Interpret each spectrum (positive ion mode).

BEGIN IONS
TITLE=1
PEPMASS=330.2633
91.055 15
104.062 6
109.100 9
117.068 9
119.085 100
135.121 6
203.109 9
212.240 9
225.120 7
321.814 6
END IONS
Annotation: Tentative formulas, best first: C18H36NO4+ (38% of fragment height). Fragments with one fitting formula: 119.085 C9H11+, 91.055 C7H7+. Retention time: 7.8 min.

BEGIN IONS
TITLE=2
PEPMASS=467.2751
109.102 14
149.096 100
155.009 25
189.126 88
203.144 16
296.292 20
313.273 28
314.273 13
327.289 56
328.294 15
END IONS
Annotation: A weak lead: LPG 16:0, C22H45O9P, [M+H-H2O]+. This ion alone may not settle the call. Retention time: 7.7 min.
Peak assignments: 149.096 C10H13O+; 189.126 C13H17O+; 203.144 C14H19O+; 313.273 C19H37O3+ loss of C3H7O5P; 327.289 C20H39O3+ loss of C2H5O5P

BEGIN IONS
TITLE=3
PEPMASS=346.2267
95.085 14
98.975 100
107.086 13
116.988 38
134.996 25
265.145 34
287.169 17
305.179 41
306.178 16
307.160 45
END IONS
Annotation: Fragments with one fitting formula: 95.085 C7H11+. Retention time: 7.5 min.

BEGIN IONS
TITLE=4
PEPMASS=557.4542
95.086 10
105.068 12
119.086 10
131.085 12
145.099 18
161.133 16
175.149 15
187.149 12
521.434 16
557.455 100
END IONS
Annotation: Tentative composition C36H61O4+. Retention time: 7.6 min.

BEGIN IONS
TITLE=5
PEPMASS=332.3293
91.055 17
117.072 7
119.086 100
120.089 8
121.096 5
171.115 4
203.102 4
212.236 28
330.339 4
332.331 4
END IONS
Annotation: Composition C23H42N+; not identified further. A better scan would help confirm this. Retention time: 7.6 min.

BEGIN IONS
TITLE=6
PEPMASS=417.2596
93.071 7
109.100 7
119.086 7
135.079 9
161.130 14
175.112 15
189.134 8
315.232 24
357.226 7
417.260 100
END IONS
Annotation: Tentative composition C23H38NaO5+. A better scan would help confirm this. Retention time: 7.5 min.
Peak assignments: 119.086 C9H11+; 135.079 C7H12NaO+; 175.112 C12H15O+; 315.232 C21H31O2+ loss of C2H7NaO3; 417.260 precursor

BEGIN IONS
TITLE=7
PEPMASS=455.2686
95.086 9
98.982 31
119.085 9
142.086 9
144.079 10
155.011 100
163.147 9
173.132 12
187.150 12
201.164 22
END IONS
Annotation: Fragments with one fitting formula: 173.132 C13H17+, 163.147 C12H19+, 119.085 C9H11+, 95.086 C7H11+. Retention time: 7.4 min.

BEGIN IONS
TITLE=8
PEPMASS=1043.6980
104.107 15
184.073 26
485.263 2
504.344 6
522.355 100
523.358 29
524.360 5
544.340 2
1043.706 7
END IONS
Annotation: Composition C52H105N2O14P2+; not identified further. Much of the strong signal is not assigned to this ion. Retention time: 7.7 min.

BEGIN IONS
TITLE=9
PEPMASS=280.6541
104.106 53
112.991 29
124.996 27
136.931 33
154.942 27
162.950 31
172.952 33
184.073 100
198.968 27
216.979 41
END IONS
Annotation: Likely inorganic or metal-containing ion. A better scan would help confirm this. Retention time: 7.7 min.

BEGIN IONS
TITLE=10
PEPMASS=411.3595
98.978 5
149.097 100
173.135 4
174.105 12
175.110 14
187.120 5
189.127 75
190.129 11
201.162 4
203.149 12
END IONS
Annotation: Tentative composition C29H47O+. This ion alone may not settle the call. Retention time: 7.6 min.
Peak assignments: 149.097 C10H13O+; 174.105 C12H14O+•; 189.127 C13H17O+

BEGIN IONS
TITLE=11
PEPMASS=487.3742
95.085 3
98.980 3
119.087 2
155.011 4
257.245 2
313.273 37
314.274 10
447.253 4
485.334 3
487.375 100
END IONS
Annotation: Likely formula C29H52O4 ([M+Na]+, ion C29H52NaO4+). This ion alone may not settle the call. Retention time: 7.6 min.
Peak assignments: 95.085 C7H11+; 313.273 C19H37O3+ loss of C10H15NaO; 487.375 precursor

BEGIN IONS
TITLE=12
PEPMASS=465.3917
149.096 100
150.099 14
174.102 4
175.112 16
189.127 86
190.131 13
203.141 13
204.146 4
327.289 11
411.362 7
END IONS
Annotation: Likely formula C29H52O4 ([M+H]+, ion C29H53O4+). Retention time: 7.6 min.
Peak assignments: 149.096 C10H13O+; 175.112 C12H15O+; 189.127 C13H17O+; 327.289 C20H39O3+ loss of C9H14O; 411.362 C29H47O+ loss of 3 H2O

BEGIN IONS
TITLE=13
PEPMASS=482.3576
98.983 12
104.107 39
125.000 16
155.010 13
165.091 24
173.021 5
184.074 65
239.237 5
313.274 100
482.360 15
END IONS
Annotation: A weak lead: PC O-16:0, C24H52NO6P, [M+H]+. Retention time: 7.7 min.
Peak assignments: 98.983 H4O4P+; 104.107 C5H14NO+; 125.000 C2H6O4P+; 155.010 C3H8O5P+; 165.091 C10H13O2+; 173.021 C3H10O6P+; 184.074 C5H15NO4P+; 239.237 C16H31O+; 313.274 C19H37O3+ loss of C5H16NO3P; 482.360 precursor

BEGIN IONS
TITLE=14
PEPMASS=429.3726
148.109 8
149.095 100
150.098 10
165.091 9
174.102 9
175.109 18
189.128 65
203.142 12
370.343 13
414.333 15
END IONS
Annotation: Tentative composition C29H49O2+. A better scan would help confirm this. Retention time: 7.6 min.

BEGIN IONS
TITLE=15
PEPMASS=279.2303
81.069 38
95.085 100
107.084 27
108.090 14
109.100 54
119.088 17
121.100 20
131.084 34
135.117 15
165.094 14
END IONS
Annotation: Composition C18H31O2+; not identified further. A better scan would help confirm this. Retention time: 7.6 min.
Peak assignments: 81.069 C6H9+ loss of C12H22O2; 95.085 C7H11+ loss of C11H20O2; 109.100 C8H13+ loss of C10H18O2; 121.100 C9H13+ loss of C9H18O2; 135.117 C10H15+ loss of C8H16O2

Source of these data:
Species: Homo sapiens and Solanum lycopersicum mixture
Mass spectrometer: maXis
Run details: serum percent: 0; material: mixture of human serum (NIST SRM 1950), human fecal extracts and tomato seedling extract; extract: 70/30 methanol/water, SPE Oasis HLB
Study: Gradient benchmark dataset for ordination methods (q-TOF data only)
